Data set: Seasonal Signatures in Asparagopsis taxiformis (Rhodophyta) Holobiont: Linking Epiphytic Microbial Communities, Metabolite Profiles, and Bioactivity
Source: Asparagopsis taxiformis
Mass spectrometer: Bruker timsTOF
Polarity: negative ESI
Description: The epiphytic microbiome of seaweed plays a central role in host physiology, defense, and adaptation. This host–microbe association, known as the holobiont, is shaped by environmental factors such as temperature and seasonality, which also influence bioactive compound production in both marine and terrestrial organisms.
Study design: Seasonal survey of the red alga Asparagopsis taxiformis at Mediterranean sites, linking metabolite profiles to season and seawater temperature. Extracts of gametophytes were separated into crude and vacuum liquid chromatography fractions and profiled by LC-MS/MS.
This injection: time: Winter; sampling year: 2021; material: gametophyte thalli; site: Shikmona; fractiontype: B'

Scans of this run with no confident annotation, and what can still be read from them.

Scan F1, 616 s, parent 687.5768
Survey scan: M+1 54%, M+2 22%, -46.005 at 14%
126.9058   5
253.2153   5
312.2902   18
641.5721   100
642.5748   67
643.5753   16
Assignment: Reads as inorganic or metal-containing ion. (p = 0.80)

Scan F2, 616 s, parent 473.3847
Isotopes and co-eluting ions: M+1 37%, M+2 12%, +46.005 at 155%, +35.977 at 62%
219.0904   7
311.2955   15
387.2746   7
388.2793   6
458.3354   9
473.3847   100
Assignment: Assigned ions: 387.2746 C21H39O6-, 311.2955 C20H39O2-. Tentative composition C27H53O6-. (p = 0.64)

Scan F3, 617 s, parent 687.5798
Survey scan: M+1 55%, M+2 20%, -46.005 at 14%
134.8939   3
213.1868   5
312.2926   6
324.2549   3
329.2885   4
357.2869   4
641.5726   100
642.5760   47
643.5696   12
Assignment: Reads as inorganic or metal-containing ion. (p = 0.80)

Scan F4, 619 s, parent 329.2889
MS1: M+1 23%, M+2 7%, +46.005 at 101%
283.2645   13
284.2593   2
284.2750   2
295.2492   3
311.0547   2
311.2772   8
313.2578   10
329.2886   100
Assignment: Mass differences fit H2O to 311.2772. Tentative composition C20H41OS-. A better scan would help confirm this.

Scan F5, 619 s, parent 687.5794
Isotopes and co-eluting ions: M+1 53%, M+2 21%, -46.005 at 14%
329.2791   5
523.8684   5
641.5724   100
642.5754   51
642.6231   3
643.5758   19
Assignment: Reads as inorganic or metal-containing ion. (p = 0.80)

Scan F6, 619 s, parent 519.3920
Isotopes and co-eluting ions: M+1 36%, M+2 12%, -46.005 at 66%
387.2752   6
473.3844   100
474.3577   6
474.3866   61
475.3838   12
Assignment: Fragment formulas: 473.3844 C27H53O6-, 387.2752 C21H39O6-. Tentative composition C28H55O8-. (p = 0.72)

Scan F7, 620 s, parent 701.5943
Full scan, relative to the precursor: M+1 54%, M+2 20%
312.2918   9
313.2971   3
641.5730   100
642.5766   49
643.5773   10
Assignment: Mass differences fit C2H4O2 to 641.5730. Tentative composition C41H81O8-. Another ion of the same compound would help confirm this. (p = 0.73)

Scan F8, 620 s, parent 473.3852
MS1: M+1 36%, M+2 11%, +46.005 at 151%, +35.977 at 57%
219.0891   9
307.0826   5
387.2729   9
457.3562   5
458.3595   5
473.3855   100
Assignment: Tentative composition C27H53O6-. A better scan would help confirm this.

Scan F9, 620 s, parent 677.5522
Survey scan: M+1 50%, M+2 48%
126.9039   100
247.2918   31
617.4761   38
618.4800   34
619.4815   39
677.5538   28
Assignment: Reads as inorganic or metal-containing ion. A better scan would help confirm this. (p = 0.78)

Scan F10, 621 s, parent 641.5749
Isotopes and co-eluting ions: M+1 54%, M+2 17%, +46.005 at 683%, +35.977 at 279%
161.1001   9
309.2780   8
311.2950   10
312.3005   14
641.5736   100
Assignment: Tentative composition C39H77O6-. A better scan would help confirm this.

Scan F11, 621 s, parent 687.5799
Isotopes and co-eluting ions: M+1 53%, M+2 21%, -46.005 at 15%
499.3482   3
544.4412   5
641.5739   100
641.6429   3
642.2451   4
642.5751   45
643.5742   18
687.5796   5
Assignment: Reads as inorganic or metal-containing ion. (p = 0.80)

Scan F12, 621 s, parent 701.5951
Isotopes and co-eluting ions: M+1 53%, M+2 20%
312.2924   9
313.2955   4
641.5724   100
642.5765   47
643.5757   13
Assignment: Mass differences fit C2H4O2 to 641.5724. Tentative composition C41H81O8-. Another ion of the same compound would help confirm this. (p = 0.69)

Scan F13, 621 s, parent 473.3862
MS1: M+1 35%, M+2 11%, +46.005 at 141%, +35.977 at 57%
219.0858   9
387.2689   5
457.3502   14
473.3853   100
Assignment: Tentative composition C27H53O6-. A better scan would help confirm this.

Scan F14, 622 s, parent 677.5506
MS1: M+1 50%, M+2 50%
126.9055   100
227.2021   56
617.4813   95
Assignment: Reads as inorganic or metal-containing ion. A better scan would help confirm this. (p = 0.78)

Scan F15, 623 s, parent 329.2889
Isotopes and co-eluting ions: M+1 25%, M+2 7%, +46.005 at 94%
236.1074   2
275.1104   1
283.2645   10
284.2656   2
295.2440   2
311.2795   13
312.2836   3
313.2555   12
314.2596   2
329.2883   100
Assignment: Tentative composition C20H41OS-. A better scan would help confirm this.

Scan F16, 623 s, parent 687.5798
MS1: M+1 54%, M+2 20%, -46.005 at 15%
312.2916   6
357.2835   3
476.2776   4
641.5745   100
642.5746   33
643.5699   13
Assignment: Reads as inorganic or metal-containing ion. (p = 0.80)
